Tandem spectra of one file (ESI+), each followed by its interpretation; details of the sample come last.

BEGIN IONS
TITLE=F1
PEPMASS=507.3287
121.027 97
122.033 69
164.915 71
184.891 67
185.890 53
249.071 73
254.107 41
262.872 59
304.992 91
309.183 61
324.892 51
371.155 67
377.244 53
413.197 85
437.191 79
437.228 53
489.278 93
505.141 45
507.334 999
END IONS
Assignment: Ion formula probably C29H47O7+. A better scan would help confirm this. Retention 395 s.

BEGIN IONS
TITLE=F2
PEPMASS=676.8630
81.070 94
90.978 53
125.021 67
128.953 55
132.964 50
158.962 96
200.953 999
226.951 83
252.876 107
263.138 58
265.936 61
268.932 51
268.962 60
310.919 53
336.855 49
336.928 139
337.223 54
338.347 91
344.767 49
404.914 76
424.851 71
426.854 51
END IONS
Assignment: Reads as inorganic or metal-containing ion. Confidence 0.65. Retention 387 s.

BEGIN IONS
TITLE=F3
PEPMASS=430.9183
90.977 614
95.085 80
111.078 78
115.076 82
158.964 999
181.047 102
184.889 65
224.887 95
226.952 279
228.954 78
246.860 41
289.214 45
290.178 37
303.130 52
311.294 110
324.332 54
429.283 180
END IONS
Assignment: Reads as salt cluster ion (C6H6O12Na7+). Confidence 0.84. Retention 389 s.

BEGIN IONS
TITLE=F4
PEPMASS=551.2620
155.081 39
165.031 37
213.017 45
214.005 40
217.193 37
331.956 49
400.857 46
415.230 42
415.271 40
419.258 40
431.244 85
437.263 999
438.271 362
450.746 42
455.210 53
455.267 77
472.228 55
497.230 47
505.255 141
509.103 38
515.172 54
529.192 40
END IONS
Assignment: Ion formula probably C30H40NaO8+. A better scan would help confirm this. Retention 356 s.

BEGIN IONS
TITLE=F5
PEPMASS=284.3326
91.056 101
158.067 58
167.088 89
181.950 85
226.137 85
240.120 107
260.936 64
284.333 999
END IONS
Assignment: Ion formula probably C19H42N+. A better scan would help confirm this. Retention 365 s.

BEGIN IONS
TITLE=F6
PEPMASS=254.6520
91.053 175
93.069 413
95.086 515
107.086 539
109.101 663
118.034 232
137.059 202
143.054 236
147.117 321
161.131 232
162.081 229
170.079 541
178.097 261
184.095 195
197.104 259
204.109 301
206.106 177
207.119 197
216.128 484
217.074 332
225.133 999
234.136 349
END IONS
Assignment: Formula: undetermined. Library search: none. Retention 352 s.

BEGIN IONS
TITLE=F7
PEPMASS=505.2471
90.976 76
114.087 78
181.945 98
281.156 72
292.085 85
303.188 89 C18H27N2S+
309.113 67 C19H17O4+
357.298 118
389.188 76
396.249 72
413.191 98 C23H29N2O3S+
413.231 72
415.226 67
431.172 74
431.239 107 C24H35N2O3S+
431.274 94
433.240 128
437.261 999
438.266 237
449.263 248
468.263 107
505.252 67 precursor
END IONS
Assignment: Tentatively Velusetrag, CC(C)n1c(=O)c(C(=O)NC2CC3CCC(C2)N3CC(O)CN(C)S(C)(=O)=O)cc2ccccc21 (C25H36N4O5S, [M+H]+). A better scan would help confirm this. Confidence 0.68. Retention 354 s.
Chance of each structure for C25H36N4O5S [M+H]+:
Velusetrag, CC(C)n1c(=O)c(C(=O)NC2CC3CCC(C2)N3CC(O)CN(C)S(C)(=O)=O)cc2ccccc21, p=0.68
none of these, p=0.32

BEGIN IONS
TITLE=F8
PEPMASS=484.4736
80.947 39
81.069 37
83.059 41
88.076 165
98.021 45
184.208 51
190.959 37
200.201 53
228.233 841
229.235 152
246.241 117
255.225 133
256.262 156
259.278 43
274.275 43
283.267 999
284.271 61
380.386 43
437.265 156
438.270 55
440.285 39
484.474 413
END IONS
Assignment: Ion formula C30H62NO3+; adduct and structure open. A better scan would help confirm this. Retention 398 s.

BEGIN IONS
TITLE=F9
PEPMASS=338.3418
81.069 646 C6H9+
83.049 279 C5H7O+
83.085 912 C6H11+
84.091 197
93.069 639
95.085 439 C7H11+
97.065 468 C6H9O+
97.102 999 C7H13+
100.075 808 C5H10NO+
107.085 577 C8H11+
109.101 400 C8H13+
111.082 534
114.091 233 C6H12NO+
121.102 501 C9H13+
123.118 190
128.107 285 C7H14NO+
135.117 445 C10H15+
139.111 260 C9H15O+
149.135 381
153.130 202
321.315 498 C22H41O+
338.342 387 precursor
END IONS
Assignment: C22H44NO+; most likely C22H43NO as [M+H]+. No structure assigned. Confidence 0.95. Retention 385 s.

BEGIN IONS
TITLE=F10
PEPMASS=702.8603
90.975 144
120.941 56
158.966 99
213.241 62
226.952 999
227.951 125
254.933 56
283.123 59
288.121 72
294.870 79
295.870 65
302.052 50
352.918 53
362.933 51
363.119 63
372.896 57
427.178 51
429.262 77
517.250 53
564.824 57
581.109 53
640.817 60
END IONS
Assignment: Reads as salt cluster ion (C7H14O21P2Na9+). A better scan would help confirm this. Confidence 0.75. Retention 381 s.

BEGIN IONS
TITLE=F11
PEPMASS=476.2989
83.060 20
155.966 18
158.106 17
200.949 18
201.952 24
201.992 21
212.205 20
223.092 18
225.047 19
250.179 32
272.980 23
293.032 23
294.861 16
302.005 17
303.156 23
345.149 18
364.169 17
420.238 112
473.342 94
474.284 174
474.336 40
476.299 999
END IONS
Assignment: Ion formula probably C25H43NNaO6+. A better scan would help confirm this. Retention 408 s.

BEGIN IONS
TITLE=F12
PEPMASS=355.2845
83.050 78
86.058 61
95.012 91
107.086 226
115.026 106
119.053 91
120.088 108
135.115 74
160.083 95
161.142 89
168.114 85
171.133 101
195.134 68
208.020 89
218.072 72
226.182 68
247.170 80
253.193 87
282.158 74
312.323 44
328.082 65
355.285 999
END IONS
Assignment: Ion formula probably C21H39O4+. Retention 399 s.

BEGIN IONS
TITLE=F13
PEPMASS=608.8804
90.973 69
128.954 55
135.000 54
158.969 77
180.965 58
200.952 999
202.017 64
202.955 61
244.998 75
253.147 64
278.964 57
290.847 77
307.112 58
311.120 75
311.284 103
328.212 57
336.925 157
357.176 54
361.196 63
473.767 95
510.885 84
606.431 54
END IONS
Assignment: Reads as inorganic or metal-containing ion. A better scan would help confirm this. Confidence 0.75. Retention 382 s.

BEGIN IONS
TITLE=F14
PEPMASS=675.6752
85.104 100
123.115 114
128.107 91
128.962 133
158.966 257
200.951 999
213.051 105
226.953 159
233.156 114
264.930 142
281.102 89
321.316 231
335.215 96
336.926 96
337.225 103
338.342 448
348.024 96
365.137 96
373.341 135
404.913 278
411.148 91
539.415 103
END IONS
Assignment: Ion formula probably C44H87N2O2+. Another ion of the same compound would help confirm this. Much of the strong signal is not assigned to this ion. Retention 389 s.

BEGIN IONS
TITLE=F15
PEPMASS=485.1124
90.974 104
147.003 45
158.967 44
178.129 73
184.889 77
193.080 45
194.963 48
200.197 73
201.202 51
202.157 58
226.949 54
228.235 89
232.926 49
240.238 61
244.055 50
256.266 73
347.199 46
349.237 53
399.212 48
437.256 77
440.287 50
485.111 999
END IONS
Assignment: Ion formula C23H21F3N2NaO3S+; adduct and structure open. Another ion of the same compound would help confirm this. Retention 407 s.

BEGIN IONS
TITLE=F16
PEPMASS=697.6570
80.939 49
90.977 39
153.141 43
200.944 41
224.936 40
226.952 295
228.956 35
229.956 50
261.911 37
288.953 33
326.972 40
336.934 35
357.171 40
360.323 999 C22H43NNaO+
360.853 34
361.334 132 C24H43NO+•
362.212 38
431.157 39
437.188 47
624.881 34
636.437 43
694.467 45
END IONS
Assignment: Ion formula C44H86N2NaO2+; adduct and structure open. A better scan would help confirm this. Confidence 0.96. Retention 388 s.

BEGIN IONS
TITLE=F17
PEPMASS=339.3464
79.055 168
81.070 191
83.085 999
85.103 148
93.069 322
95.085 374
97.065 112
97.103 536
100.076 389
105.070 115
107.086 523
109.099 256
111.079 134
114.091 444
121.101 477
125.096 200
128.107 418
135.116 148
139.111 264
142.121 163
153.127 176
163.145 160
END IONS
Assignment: Likely the lipid FA 22:1 amide (C22H43NO, [M+H]+). What was isolated is the M+1 isotope of that ion. Confidence 0.84. Retention 384 s.

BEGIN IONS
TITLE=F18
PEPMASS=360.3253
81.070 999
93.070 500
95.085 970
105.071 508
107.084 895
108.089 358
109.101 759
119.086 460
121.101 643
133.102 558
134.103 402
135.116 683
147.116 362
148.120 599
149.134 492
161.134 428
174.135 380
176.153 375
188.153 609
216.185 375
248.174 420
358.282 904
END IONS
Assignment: Ion formula probably C24H42NO+. A better scan would help confirm this. Retention 356 s.

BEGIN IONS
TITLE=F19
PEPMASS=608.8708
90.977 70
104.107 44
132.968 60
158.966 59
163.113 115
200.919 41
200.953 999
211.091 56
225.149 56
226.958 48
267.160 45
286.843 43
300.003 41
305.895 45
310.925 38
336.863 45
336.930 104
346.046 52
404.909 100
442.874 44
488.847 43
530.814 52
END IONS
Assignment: Reads as inorganic or metal-containing ion. Confidence 0.65. Retention 381 s.

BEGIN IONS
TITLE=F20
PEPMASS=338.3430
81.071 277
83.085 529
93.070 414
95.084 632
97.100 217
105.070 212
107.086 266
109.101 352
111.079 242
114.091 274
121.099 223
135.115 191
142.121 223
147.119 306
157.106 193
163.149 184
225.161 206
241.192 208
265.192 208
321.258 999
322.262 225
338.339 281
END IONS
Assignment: Ion formula probably C22H44NO+. Much of the strong signal is not assigned to this ion. Retention 353 s.

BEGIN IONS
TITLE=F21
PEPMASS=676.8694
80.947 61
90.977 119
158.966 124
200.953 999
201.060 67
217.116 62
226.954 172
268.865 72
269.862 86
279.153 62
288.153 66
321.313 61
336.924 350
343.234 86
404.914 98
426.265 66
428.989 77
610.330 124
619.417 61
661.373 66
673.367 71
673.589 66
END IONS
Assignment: Reads as inorganic or metal-containing ion. A better scan would help confirm this. Confidence 0.74. Retention 409 s.

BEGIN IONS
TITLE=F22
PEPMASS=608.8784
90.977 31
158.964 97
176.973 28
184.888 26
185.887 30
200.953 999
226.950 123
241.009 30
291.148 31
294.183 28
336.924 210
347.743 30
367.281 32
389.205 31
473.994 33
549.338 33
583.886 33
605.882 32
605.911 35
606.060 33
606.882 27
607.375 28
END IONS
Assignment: Reads as inorganic or metal-containing ion. Confidence 0.80. Retention 409 s.

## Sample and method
Instrument: maXis
Study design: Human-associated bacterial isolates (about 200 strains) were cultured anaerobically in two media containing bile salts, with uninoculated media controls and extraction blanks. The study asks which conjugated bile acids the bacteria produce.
Sample: run type: medium control; medium: reinforced clostridial medium with bile salts; extract: methanol; time: 72 h anaerobic incubation; method: polar C18 reverse phase, positive ESI, maXis Q-ToF; strain: Propionibacterium acnes HL038PA1
Dataset: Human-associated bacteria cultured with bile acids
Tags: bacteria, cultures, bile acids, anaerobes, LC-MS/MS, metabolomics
